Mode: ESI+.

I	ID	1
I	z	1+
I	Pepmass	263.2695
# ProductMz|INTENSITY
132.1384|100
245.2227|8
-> Best ion formula, uncertain: C14H35N2O2+. This scan alone may not settle the call. Estimated probability 0.73. Retention time: 1502 s.
Annotated peaks: 132.1384 C7H18NO+

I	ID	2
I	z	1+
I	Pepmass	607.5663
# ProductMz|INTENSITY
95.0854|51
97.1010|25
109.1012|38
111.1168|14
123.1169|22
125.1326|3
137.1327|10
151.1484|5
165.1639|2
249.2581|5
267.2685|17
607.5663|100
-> The ion is C39H75O4+. Likely class: Glycerolipids. Estimated probability 1.00. Retention time: 1507 s.
Annotated peaks: 607.5663 precursor | 267.2685 C18H35O+ | 249.2581 C18H33+ | 165.1639 C12H21+ | 151.1484 C11H19+ | 137.1327 C10H17+ | 125.1326 C9H17+ | 123.1169 C9H15+ | 111.1168 C8H15+ | 109.1012 C8H13+ | 97.1010 C7H13+ | 95.0854 C7H11+

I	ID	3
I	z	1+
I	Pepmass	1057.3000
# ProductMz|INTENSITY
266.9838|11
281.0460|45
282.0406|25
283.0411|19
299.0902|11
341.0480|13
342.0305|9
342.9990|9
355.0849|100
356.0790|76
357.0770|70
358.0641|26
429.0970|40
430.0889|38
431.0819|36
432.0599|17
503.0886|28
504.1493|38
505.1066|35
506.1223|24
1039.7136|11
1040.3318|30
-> Reads as siloxane background ion. This scan alone may not settle the call. Estimated probability 0.93. Retention time: 1507 s.

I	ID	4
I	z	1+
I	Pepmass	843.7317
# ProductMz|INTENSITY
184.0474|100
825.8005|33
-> Best ion formula, uncertain: C49H100N2O6P+. This scan alone may not settle the call. Retention time: 1511 s.

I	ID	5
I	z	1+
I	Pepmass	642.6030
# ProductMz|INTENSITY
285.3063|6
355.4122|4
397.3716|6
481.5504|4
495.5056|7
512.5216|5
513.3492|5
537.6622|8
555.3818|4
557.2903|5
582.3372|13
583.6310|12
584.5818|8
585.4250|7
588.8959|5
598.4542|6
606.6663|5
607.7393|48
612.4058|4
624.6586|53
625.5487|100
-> Best ion formula, uncertain: C39H80NO5+. Retention time: 1512 s.

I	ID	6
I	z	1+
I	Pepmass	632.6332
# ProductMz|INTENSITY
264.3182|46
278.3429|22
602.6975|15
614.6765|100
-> The ion is C42H82NO2+. This scan alone may not settle the call. Much of the strong signal is not assigned to this ion. Retention time: 1514 s.

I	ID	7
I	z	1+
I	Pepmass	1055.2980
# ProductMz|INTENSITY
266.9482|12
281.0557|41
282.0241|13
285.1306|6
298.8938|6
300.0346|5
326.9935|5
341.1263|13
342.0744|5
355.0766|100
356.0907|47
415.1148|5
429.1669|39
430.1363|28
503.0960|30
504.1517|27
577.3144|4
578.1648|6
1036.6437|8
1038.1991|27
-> Reads as siloxane background ion. This scan alone may not settle the call. Estimated probability 0.93. Retention time: 1517 s.

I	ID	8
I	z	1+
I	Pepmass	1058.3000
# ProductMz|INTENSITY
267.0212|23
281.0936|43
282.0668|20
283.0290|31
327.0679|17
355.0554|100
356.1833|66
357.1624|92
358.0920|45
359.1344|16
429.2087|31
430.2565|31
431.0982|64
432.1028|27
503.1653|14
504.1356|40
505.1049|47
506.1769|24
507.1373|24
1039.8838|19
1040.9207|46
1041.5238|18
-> Reads as siloxane background ion. This scan alone may not settle the call. Estimated probability 0.93. Retention time: 1517 s.

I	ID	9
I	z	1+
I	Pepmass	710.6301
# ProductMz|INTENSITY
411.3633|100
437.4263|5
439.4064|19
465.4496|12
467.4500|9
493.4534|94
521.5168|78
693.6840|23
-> The ion is C43H84NO6+. This scan alone may not settle the call. Retention time: 1519 s.

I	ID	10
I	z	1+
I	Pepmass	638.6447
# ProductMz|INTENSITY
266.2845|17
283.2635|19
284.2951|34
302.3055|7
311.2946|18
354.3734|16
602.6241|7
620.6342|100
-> Likely the lipid Cer 41:0;O2 (C41H83NO3, [M+H]+). Estimated probability 0.81. Retention time: 1519 s.
Annotated peaks: 620.6342 C41H82NO2+ (loss of H2O) | 602.6241 C41H80NO+ (loss of 2 H2O) | 354.3734 C23H48NO+ | 311.2946 C20H39O2+ | 302.3055 C18H40NO2+ | 284.2951 C18H38NO+ | 283.2635 C18H35O2+ | 266.2845 C18H36N+

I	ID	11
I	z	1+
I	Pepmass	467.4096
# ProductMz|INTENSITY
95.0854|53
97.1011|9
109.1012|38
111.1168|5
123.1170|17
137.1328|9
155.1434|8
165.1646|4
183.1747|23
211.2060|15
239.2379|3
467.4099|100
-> Best ion formula, uncertain: C29H55O4+. Retention time: 1520 s.
Annotated peaks: 467.4099 precursor | 239.2379 C16H31O+ | 211.2060 C14H27O+ | 183.1747 C12H23O+ | 165.1646 C12H21+ | 155.1434 C10H19O+ | 137.1328 C10H17+ | 123.1170 C9H15+ | 111.1168 C8H15+ | 109.1012 C8H13+ | 97.1011 C7H13+ | 95.0854 C7H11+

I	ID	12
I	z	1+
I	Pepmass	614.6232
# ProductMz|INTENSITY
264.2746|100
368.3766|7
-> Best ion formula, uncertain: C42H80NO+. This scan alone may not settle the call. Much of the strong signal is not assigned to this ion. Retention time: 1525 s.

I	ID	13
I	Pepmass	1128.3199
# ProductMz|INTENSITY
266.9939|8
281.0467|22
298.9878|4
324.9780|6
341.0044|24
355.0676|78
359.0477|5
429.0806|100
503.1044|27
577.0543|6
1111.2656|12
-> Reads as siloxane background ion. This scan alone may not settle the call. Estimated probability 0.93. Retention time: 1530 s.

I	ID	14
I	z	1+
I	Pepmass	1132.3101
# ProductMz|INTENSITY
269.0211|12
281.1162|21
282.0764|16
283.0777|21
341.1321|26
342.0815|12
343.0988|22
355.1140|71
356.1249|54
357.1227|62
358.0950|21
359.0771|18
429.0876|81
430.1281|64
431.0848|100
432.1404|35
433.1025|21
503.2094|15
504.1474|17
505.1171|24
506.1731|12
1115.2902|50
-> Reads as siloxane background ion. This scan alone may not settle the call. Estimated probability 0.93. Retention time: 1532 s.

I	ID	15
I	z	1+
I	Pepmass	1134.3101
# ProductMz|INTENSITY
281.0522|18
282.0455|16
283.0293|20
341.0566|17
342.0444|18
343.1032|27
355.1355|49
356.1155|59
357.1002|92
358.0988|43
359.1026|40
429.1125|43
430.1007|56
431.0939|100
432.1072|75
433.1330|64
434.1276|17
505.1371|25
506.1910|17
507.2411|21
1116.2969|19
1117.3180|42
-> Reads as siloxane background ion. This scan alone may not settle the call. Estimated probability 0.93. Retention time: 1533 s.

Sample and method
Acquired on: LTQ Velos ETD
Preparation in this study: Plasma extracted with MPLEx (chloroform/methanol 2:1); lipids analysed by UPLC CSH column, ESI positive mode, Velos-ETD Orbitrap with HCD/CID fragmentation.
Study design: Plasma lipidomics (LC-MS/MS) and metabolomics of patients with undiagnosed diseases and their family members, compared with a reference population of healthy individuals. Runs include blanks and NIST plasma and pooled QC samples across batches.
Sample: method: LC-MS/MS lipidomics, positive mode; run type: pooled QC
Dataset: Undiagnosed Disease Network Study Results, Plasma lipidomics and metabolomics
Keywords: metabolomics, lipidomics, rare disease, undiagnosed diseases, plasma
